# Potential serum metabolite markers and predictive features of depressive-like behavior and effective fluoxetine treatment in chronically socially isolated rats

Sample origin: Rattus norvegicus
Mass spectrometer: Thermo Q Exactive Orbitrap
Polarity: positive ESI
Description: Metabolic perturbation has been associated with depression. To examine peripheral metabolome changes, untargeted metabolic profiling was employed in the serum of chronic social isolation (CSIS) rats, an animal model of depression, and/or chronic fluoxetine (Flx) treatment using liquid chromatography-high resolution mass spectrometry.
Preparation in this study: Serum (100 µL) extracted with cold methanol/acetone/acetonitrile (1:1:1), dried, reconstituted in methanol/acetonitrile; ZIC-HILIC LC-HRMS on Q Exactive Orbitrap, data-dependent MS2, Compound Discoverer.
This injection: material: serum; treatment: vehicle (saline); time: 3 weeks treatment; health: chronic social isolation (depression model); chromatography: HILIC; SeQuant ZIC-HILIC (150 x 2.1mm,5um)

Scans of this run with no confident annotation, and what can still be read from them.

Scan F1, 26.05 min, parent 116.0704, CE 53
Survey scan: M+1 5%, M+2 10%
Mz = 70.065, intensity = 100, label = C4H8N+ (CH2O2 lost) / Mz = 71.013, intensity = 17, label = C3H3O2+ (C2H7N lost) / Mz = 72.989, intensity = 4 / Mz = 75.021, intensity = 4 / Mz = 88.040, intensity = 11, label = C3H6NO2+ (C2H4 lost) / Mz = 116.071, intensity = 10, label = C5H10NO2+ precursor
Result: [M+H]+ of C5H9NO2; best candidate, uncertain: Proline, O=C(O)C1CCCN1. Estimated probability 0.59.
Ranked candidates for C5H9NO2 [M+H]+: Proline, O=C(O)C1CCCN1, p=0.59; not listed, p=0.41

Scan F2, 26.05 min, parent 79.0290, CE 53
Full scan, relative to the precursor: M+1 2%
Mz = 52.019, intensity = 100, label = C3H2N+ (HCN lost) / Mz = 61.129, intensity = 14 / Mz = 72.341, intensity = 13
Result: The ion is C4H3N2+. A better scan would help confirm this. Estimated probability 0.93.
Ranked candidates for C4H2N2 [M+H]+: fumaronitrile, N#CC=CC#N, p=0.13; not listed, p=0.87

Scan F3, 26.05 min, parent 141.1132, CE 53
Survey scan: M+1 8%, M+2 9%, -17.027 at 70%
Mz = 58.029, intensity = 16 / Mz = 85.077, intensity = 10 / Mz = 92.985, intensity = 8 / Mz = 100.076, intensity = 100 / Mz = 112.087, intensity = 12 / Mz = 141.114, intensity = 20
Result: Ion formula probably C6H13N4+. Much of the strong signal is not assigned to this ion.

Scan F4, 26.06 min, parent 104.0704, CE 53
Mz = 58.066, intensity = 50, label = C3H8N+ (CH2O2 lost) / Mz = 59.073, intensity = 5 / Mz = 60.081, intensity = 100, label = C3H10N+ (CO2 lost)
Result: Ion C4H10NO2+, likely [M+H]+ of C4H9NO2; structure open. Estimated probability 0.74. The spectrum may be mixed.

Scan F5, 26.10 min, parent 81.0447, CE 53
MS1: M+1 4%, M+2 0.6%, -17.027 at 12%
Mz = 50.747, intensity = 3 / Mz = 53.998, intensity = 11 / Mz = 54.034, intensity = 100, label = C3H4N+ (HCN lost) / Mz = 60.168, intensity = 4 / Mz = 81.045, intensity = 41, label = C4H5N2+ precursor
Result: Ion C4H5N2+, likely [M+H]+ of C4H4N2; structure open. Estimated probability 0.88.
Ranked candidates for C4H4N2 [M+H]+: Pyrimidine, c1cncnc1, p=0.29; Pyridazine, c1ccnnc1, p=0.07; Pyrazine, c1cnccn1, p=0.07; not listed, p=0.57

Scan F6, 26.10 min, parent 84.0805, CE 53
Mz = 56.050, intensity = 58, label = C3H6N+ (C2H4 lost) / Mz = 59.981, intensity = 13 / Mz = 74.097, intensity = 15 / Mz = 84.081, intensity = 100, label = C5H10N+ precursor
Result: Ion C5H10N+, likely [M+H]+ of C5H9N; structure open. Estimated probability 0.77. The spectrum may be mixed.
Ranked candidates for C5H9N [M+H]+: Pentanenitrile, CCCCC#N, p=0.33; 2-Methylbutyronitrile, CCC(C)C#N, p=0.06; not listed, p=0.61

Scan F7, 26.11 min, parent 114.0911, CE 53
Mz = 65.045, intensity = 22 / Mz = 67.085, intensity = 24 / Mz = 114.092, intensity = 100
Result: Ion formula probably C6H12NO+. A better scan would help confirm this. The spectrum may be mixed.

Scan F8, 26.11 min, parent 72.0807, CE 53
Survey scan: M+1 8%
Mz = 51.998, intensity = 5 / Mz = 55.055, intensity = 40, label = C4H7+ (NH3 lost) / Mz = 57.058, intensity = 27 / Mz = 63.106, intensity = 4 / Mz = 72.081, intensity = 100, label = C4H10N+ precursor
Result: Ion C4H10N+, likely [M+H]+ of C4H9N; structure open. Estimated probability 0.77.
Ranked candidates for C4H9N [M+H]+: Pyrrolidine, C1CCNC1, p=0.16; N-methylprop-1-en-2-amine, C=C(C)NC, p=0.03; not listed, p=0.81

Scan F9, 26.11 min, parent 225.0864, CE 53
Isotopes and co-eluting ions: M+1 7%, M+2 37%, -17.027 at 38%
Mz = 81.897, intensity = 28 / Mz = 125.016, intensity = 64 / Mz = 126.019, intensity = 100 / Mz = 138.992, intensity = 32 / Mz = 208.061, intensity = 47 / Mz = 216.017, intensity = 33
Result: The ion is C12H15ClNO+. The selected precursor is its M+1 isotope peak.

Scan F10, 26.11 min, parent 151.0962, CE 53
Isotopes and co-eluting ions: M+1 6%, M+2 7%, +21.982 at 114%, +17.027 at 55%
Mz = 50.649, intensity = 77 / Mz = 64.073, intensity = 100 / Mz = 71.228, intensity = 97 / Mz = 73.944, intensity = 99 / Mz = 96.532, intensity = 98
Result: Ion formula probably C6H15O4+. A better scan would help confirm this. Much of the strong signal is not assigned to this ion.

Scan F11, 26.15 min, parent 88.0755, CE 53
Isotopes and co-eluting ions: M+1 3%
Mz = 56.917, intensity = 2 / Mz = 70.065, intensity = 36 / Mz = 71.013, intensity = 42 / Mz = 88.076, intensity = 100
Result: Ion C4H10NO+, likely [M+H]+ of C4H9NO; structure open.

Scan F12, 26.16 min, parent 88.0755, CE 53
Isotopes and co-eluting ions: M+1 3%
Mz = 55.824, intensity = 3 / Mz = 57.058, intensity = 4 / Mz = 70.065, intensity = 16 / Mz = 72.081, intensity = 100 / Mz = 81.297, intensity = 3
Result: Ion C4H10NO+, likely [M+H]+ of C4H9NO; structure open.

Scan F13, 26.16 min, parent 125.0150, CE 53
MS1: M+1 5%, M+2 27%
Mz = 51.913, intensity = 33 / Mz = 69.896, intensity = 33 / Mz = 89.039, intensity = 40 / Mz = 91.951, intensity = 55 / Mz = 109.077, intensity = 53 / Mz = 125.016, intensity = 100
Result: The ion is C7H6Cl+. Possibly formed in the source.

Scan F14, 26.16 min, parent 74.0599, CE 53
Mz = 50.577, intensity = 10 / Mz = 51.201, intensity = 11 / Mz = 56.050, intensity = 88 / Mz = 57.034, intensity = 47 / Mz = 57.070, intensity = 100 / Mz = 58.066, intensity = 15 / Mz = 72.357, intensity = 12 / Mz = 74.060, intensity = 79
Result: Ion C3H8NO+, likely [M+H]+ of C3H7NO; structure open. The spectrum may be mixed.

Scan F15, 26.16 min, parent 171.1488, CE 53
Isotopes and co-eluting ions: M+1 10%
Mz = 55.055, intensity = 62, label = C4H7+ / Mz = 72.045, intensity = 100, label = C3H6NO+ (C6H13N lost) / Mz = 84.867, intensity = 15 / Mz = 88.947, intensity = 14 / Mz = 89.071, intensity = 24, label = C3H9N2O+ (C6H10 lost) / Mz = 171.150, intensity = 27, label = C9H19N2O+ precursor
Result: Ion C9H19N2O+, likely [M+H]+ of C9H18N2O; structure open. Estimated probability 0.72.
Ranked candidates for C9H18N2O [M+H]+: 3-Cyclohexyl-1,1-dimethylurea, CN(C)C(=O)NC1CCCCC1, p=0.26; 1-Cyclohexyl-3-ethylurea, CCNC(=O)NC1CCCCC1, p=0.07; not listed, p=0.67
